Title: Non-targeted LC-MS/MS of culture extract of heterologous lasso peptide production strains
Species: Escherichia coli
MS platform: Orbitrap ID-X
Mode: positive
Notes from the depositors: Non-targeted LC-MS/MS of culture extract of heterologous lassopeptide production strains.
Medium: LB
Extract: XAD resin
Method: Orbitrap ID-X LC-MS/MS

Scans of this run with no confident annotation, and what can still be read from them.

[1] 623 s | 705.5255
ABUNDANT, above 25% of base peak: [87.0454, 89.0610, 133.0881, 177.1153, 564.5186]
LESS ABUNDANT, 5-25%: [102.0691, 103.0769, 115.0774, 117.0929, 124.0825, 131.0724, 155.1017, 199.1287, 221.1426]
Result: Best ion formula, uncertain: C38H75NO8P+. What was isolated is the M+1 isotope of that ion.

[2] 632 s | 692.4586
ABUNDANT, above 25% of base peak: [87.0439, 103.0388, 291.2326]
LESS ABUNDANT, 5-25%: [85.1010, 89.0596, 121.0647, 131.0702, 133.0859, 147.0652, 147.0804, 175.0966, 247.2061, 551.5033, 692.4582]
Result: Main product ions: 291.2326 C19H31O2+, 247.2061 C17H27O+, 133.0859 C6H13O3+, 103.0388 C4H7O3+, 89.0596 C4H9O2+, 87.0439 C4H7O2+. Tentatively CCCCCCCCCc1ccc(OCCOCCOCCOCCOCCOCCOCCOCCOCCOCC(=O)O)cc1 or a related isomer (C35H62O12, [M+NH4]+).
Chance of each structure for C35H62O12 [M+NH4]+: CCCCCCCCCc1ccc(OCCOCCOCCOCCOCCOCCOCCOCCOCCOCC(=O)O)cc1: 0.27 | CCC(C)CCC(CC)c1ccc(OCCOCCOCCOCCOCCOCCOCCOCCOCCOCC(=O)O)cc1: 0.03 | something else: 0.70

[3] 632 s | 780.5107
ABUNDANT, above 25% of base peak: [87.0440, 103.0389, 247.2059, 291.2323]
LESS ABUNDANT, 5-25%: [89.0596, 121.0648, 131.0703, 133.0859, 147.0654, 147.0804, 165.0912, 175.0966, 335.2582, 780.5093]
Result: Main product ions: 291.2323 C19H31O2+, 247.2059 C17H27O+, 133.0859 C6H13O3+, 103.0389 C4H7O3+, 89.0596 C4H9O2+, 87.0440 C4H7O2+. Tentatively CCCCCCCCCc1ccc(OCCOCCOCCOCCOCCOCCOCCOCCOCCOCCOCCOCC(=O)O)cc1 or a related isomer (C39H70O14, [M+NH4]+). Class: Phenol ethers.
Chance of each structure for C39H70O14 [M+NH4]+: CCCCCCCCCc1ccc(OCCOCCOCCOCCOCCOCCOCCOCCOCCOCCOCCOCC(=O)O)cc1: 0.43 | CCC(C)CCC(CC)c1ccc(OCCOCCOCCOCCOCCOCCOCCOCCOCCOCCOCCOCC(=O)O)cc1: 0.06 | something else: 0.51

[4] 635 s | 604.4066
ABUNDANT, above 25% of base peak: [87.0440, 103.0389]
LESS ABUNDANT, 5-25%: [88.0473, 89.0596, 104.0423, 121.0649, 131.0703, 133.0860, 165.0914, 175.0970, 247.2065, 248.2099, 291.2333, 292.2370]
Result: Peaks explained: 103.0389 C4H7O3+, 87.0440 C4H7O2+. Tentatively CCCCCCCCCc1ccc(OCCOCCOCCOCCOCCOCCOCCOCC(=O)O)cc1 or a related isomer (C31H54O10, [M+NH4]+). Class: Phenol ethers.
Chance of each structure for C31H54O10 [M+NH4]+: CCCCCCCCCc1ccc(OCCOCCOCCOCCOCCOCCOCCOCC(=O)O)cc1: 0.39 | CCC(C)CCC(CC)c1ccc(OCCOCCOCCOCCOCCOCCOCCOCC(=O)O)cc1: 0.05 | CCCCCCC(C)(C)c1ccc(OCCOCCOCCOCCOCCOCCOCCOCC(=O)O)cc1 (in silico): 0.03 | something else: 0.53

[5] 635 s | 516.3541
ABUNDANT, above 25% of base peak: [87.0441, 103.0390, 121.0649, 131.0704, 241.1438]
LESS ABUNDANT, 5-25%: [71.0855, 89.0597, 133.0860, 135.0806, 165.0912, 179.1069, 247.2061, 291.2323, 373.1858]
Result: Fragment formulas: 131.0704 C6H11O3+, 121.0649 C8H9O+, 103.0390 C4H7O3+, 87.0441 C4H7O2+. Tentatively CCCCCCCCCc1ccc(OCCOCCOCCOCCOCCOCC(=O)O)cc1 or a related isomer (C27H46O8, [M+NH4]+).
Chance of each structure for C27H46O8 [M+NH4]+: CCCCCCCCCc1ccc(OCCOCCOCCOCCOCCOCC(=O)O)cc1: 0.42 | CCC(C)CCC(CC)c1ccc(OCCOCCOCCOCCOCCOCC(=O)O)cc1: 0.08 | something else: 0.50

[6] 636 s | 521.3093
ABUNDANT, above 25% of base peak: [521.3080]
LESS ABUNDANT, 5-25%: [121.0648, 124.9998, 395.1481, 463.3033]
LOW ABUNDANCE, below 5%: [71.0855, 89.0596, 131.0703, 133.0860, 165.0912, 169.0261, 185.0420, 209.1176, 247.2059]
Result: Tentatively CCCCCCCCCc1ccc(OCCOCCOCCOCCOCCOCC(=O)O)cc1 or a related isomer (C27H46O8, [M+Na]+). Another ion of the same compound would help confirm this.

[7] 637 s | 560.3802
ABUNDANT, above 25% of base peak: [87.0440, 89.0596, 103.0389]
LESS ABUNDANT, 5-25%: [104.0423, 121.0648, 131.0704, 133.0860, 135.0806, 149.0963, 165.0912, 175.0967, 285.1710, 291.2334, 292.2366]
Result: Fragment formulas: 135.0806 C9H11O+, 131.0704 C6H11O3+, 121.0648 C8H9O+, 103.0389 C4H7O3+, 89.0596 C4H9O2+, 87.0440 C4H7O2+. Tentatively CCCCCCCCCc1ccc(OCCOCCOCCOCCOCCOCCOCC(=O)O)cc1 or a related isomer (C29H50O9, [M+NH4]+).
Chance of each structure for C29H50O9 [M+NH4]+: CCCCCCCCCc1ccc(OCCOCCOCCOCCOCCOCCOCC(=O)O)cc1: 0.36 | CCC(C)CCC(CC)c1ccc(OCCOCCOCCOCCOCCOCCOCC(=O)O)cc1: 0.08 | something else: 0.56

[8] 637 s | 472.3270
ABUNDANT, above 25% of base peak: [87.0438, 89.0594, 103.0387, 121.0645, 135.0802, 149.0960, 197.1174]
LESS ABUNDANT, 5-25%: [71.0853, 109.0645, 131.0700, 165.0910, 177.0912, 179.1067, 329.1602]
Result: Fragments: 197.1174 C11H17O3+, 149.0960 C10H13O+, 135.0802 C9H11O+, 121.0645 C8H9O+, 103.0387 C4H7O3+, 87.0438 C4H7O2+. Tentatively CCCCCCCCCc1ccc(OCCOCCOCCOCCOCC(=O)O)cc1 or a related isomer (C25H42O7, [M+NH4]+).
Chance of each structure for C25H42O7 [M+NH4]+: CCCCCCCCCc1ccc(OCCOCCOCCOCCOCC(=O)O)cc1: 0.21 | CCC(C)CCC(CC)c1ccc(OCCOCCOCCOCCOCC(=O)O)cc1: 0.09 | CCCCCCC(C)(C)c1ccc(OCCOCCOCCOCCOCC(=O)O)cc1 (in silico): 0.05 | something else: 0.65

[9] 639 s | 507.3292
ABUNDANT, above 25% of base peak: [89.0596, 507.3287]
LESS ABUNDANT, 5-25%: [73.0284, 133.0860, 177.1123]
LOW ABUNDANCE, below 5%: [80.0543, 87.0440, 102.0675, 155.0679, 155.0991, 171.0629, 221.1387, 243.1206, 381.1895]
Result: Tentatively CCCCCCCCCc1ccc(OCCOCCOCCOCCOCCOCCO)cc1 or a related isomer (C27H48O7, [M+Na]+). Another ion of the same compound would help confirm this.

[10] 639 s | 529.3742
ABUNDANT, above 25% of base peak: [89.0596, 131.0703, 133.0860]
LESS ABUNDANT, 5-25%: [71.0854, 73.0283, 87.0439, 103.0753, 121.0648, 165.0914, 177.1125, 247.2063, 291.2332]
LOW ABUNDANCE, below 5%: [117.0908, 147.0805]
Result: Main product ions: 131.0703 C6H11O3+, 121.0648 C8H9O+. C29H53O8+; most likely C29H52O8 as [M+H]+. No structure assigned.
Chance of each structure for C29H52O8 [M+H]+: CCCCCCCCCc1ccc(OCCOCCOCCOCCOCCOCCOCCO)cc1: 0.22 | CCCCCCC(C)(C)c1ccc(OCCOCCOCCOCCOCCOCCOCCO)cc1: 0.15 | something else: 0.63

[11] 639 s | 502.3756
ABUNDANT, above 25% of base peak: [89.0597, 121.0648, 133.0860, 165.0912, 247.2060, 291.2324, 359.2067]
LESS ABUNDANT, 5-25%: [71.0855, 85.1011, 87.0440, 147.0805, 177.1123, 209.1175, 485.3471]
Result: Neutral losses: NH3 to 485.3471. Fragment formulas: 359.2067 C18H31O7+, 247.2060 C17H27O+, 165.0912 C10H13O2+, 121.0648 C8H9O+. Tentatively CCCCCCCCCc1ccc(OCCOCCOCCOCCOCCOCCO)cc1 or a related isomer (C27H48O7, [M+NH4]+).
Chance of each structure for C27H48O7 [M+NH4]+: CCCCCCC(C)(C)c1ccc(OCCOCCOCCOCCOCCOCCO)cc1: 0.21 | CCCCCCCCCc1ccc(OCCOCCOCCOCCOCCOCCO)cc1: 0.14 | something else: 0.65

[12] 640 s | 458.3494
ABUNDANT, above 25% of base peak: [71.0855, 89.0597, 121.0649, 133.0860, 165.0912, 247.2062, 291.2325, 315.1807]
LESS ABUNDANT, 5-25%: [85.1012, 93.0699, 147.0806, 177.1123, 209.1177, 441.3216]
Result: Neutral losses: NH3 to 441.3216. Fragment formulas: 315.1807 C16H27O6+, 247.2062 C17H27O+, 209.1177 C12H17O3+, 165.0912 C10H13O2+, 121.0649 C8H9O+, 71.0855 C5H11+. Tentatively CCCCCCCCCc1ccc(OCCOCCOCCOCCOCCO)cc1 or a related isomer (C25H44O6, [M+NH4]+). Class: Benzene and substituted derivatives.
Chance of each structure for C25H44O6 [M+NH4]+: CCCCCCC(C)(C)c1ccc(OCCOCCOCCOCCOCCO)cc1: 0.28 | CCCCCCCCCc1ccc(OCCOCCOCCOCCOCCO)cc1: 0.14 | something else: 0.58

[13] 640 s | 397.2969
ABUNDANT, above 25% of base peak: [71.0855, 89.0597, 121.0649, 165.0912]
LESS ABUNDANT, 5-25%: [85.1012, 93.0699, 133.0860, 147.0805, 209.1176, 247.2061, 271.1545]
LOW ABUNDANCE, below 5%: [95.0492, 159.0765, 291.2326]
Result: Fragment formulas: 165.0912 C10H13O2+, 121.0649 C8H9O+, 71.0855 C5H11+. Tentatively nonoxynol 4, CCCCCCCCCc1ccc(OCCOCCOCCOCCO)cc1 or a related isomer (C23H40O5, [M+H]+).
Chance of each structure for C23H40O5 [M+H]+: CCCCCCC(C)(C)c1ccc(OCCOCCOCCOCCO)cc1: 0.17 | nonoxynol 4, CCCCCCCCCc1ccc(OCCOCCOCCOCCO)cc1: 0.15 | something else: 0.68

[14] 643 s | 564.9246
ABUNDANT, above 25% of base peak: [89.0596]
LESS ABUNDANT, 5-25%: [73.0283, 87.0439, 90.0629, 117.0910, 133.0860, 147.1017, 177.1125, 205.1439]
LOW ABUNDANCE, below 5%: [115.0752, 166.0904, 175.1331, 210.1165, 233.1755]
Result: Low-mass fragments fit 147.1017 C7H15O3+, 133.0860 C6H13O3+, 117.0910 C6H13O2+, 89.0596 C4H9O2+, 87.0439 C4H7O2+. Commonly read as 89.0596 (polyethylene glycol unit), though other structures fit.

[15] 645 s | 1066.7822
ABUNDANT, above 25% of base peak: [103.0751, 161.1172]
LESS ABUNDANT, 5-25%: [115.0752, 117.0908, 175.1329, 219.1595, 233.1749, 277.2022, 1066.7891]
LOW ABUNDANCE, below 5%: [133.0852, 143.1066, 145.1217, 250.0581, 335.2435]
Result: Low-mass fragments fit 161.1172 C8H17O3+, 117.0908 C6H13O2+, 115.0752 C6H11O2+, 103.0751 C5H11O2+.

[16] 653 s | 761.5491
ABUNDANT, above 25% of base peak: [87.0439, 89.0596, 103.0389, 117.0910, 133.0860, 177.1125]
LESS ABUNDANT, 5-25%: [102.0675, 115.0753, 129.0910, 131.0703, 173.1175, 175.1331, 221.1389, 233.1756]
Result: Low-mass fragments fit 133.0860 C6H13O3+, 117.0910 C6H13O2+, 103.0389 C4H7O3+, 89.0596 C4H9O2+, 87.0439 C4H7O2+. Commonly read as 133.0860 (polyethylene glycol unit), 89.0596 (polyethylene glycol unit), though other structures fit.

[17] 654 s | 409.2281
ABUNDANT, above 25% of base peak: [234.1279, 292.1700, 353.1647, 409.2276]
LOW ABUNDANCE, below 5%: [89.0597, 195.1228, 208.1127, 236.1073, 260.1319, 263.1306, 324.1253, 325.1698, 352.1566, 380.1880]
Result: Neutral losses: C4H8 to 353.1647. Fragments: 353.1647 C24H21N2O+, 292.1700 C20H22NO+, 236.1073 C16H14NO+, 234.1279 C17H16N+. C28H29N2O+; most likely C28H28N2O as [M+H]+. No structure assigned.

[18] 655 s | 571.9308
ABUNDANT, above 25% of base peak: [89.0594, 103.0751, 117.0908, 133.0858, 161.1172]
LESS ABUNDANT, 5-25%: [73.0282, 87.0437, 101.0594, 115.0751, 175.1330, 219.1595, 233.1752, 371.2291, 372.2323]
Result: Low-mass fragments fit 161.1172 C8H17O3+, 133.0858 C6H13O3+, 117.0908 C6H13O2+, 103.0751 C5H11O2+, 89.0594 C4H9O2+. Commonly read as 133.0858 (polyethylene glycol unit), 89.0594 (polyethylene glycol unit), though other structures fit.

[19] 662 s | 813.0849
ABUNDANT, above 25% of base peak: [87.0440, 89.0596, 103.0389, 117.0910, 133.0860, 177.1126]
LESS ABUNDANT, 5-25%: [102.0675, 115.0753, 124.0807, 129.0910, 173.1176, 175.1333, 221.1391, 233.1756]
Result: Low-mass fragments fit 133.0860 C6H13O3+, 117.0910 C6H13O2+, 103.0389 C4H7O3+, 89.0596 C4H9O2+, 87.0440 C4H7O2+. Commonly read as 133.0860 (polyethylene glycol unit), 89.0596 (polyethylene glycol unit), though other structures fit.

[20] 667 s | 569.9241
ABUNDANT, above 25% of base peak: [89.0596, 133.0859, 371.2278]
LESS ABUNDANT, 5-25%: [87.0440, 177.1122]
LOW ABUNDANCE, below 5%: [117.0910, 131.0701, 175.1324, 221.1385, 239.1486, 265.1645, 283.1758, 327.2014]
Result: Low-mass fragments fit 133.0859 C6H13O3+, 89.0596 C4H9O2+, 87.0440 C4H7O2+. Commonly read as 133.0859 (polyethylene glycol unit), 89.0596 (polyethylene glycol unit), though other structures fit.

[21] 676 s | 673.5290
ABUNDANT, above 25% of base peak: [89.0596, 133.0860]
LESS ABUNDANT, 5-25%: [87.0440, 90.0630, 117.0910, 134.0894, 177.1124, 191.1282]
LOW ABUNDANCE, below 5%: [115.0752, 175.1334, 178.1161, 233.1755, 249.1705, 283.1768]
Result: Best ion formula, uncertain: C34H74NO11+. What was isolated is the M+1 isotope of that ion.

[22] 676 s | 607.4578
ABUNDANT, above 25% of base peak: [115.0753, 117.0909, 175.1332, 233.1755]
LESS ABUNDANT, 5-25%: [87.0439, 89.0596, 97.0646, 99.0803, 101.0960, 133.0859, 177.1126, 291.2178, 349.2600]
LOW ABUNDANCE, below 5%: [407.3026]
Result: Low-mass fragments fit 133.0859 C6H13O3+, 117.0909 C6H13O2+, 115.0753 C6H11O2+, 89.0596 C4H9O2+, 87.0439 C4H7O2+. Commonly read as 133.0859 (polyethylene glycol unit), 89.0596 (polyethylene glycol unit), though other structures fit.

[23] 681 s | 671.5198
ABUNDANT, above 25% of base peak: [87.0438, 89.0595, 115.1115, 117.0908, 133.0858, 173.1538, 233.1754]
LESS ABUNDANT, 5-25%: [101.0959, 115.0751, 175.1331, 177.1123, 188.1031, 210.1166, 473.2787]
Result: Low-mass fragments fit 173.1538 C10H21O2+, 133.0858 C6H13O3+, 117.0908 C6H13O2+, 115.1115 C7H15O+, 89.0595 C4H9O2+. Commonly read as 133.0858 (polyethylene glycol unit), 89.0595 (polyethylene glycol unit), though other structures fit.

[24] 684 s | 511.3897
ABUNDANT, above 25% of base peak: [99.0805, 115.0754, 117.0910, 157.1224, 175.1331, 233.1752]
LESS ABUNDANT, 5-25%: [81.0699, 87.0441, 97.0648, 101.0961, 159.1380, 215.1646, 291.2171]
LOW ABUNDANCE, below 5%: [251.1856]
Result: Low-mass fragments fit 157.1224 C9H17O2+, 117.0910 C6H13O2+, 115.0754 C6H11O2+, 99.0805 C6H11O+, 97.0648 C6H9O+.

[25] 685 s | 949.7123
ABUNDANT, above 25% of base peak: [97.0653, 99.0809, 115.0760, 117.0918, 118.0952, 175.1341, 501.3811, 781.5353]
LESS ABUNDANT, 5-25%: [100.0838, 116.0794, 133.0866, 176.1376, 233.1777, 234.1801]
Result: Low-mass fragments fit 133.0866 C6H13O3+, 115.0760 C6H11O2+, 99.0809 C6H11O+, 97.0653 C6H9O+.

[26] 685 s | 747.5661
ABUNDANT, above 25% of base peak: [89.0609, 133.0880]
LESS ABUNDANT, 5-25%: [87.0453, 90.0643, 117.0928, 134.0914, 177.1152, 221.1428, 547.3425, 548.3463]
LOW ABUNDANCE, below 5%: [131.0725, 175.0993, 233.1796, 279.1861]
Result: Best ion formula, uncertain: C37H80NO13+. What was isolated is the M+1 isotope of that ion.

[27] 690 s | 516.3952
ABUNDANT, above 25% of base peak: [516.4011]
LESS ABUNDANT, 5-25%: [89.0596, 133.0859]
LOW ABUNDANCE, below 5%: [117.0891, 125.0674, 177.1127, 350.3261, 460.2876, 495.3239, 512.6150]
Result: Low-mass fragments fit 133.0859 C6H13O3+, 89.0596 C4H9O2+. Commonly read as 133.0859 (polyethylene glycol unit), 89.0596 (polyethylene glycol unit), though other structures fit.

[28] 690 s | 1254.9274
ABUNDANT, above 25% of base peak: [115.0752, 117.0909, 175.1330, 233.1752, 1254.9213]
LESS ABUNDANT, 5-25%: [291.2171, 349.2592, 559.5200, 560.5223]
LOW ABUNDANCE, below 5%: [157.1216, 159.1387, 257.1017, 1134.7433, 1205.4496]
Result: Fragments: 175.1330 C9H19O3+, 117.0909 C6H13O2+. [M+NH4]+ of C63H128O22, probably CC(O)COC(C)COC(C)COC(C)COC(C)COC(C)COC(C)COC(C)COC(C)COC(C)COC(C)COC(C)COC(C)COC(C)COC(C)COC(C)COC(C)COC(C)COC(C)COC(C)COC(C)CO.
Chance of each structure for C63H128O22 [M+NH4]+: CC(O)COC(C)COC(C)COC(C)COC(C)COC(C)COC(C)COC(C)COC(C)COC(C)COC(C)COC(C)COC(C)COC(C)COC(C)COC(C)COC(C)COC(C)COC(C)COC(C)COC(C)CO: 0.73 | something else: 0.27

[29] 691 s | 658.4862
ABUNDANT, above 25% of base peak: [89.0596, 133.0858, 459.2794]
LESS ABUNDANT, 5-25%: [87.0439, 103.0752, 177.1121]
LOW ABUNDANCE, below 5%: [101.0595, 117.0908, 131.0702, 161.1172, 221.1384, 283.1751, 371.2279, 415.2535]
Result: Low-mass fragments fit 133.0858 C6H13O3+, 103.0752 C5H11O2+, 89.0596 C4H9O2+, 87.0439 C4H7O2+. Commonly read as 133.0858 (polyethylene glycol unit), 89.0596 (polyethylene glycol unit), though other structures fit.
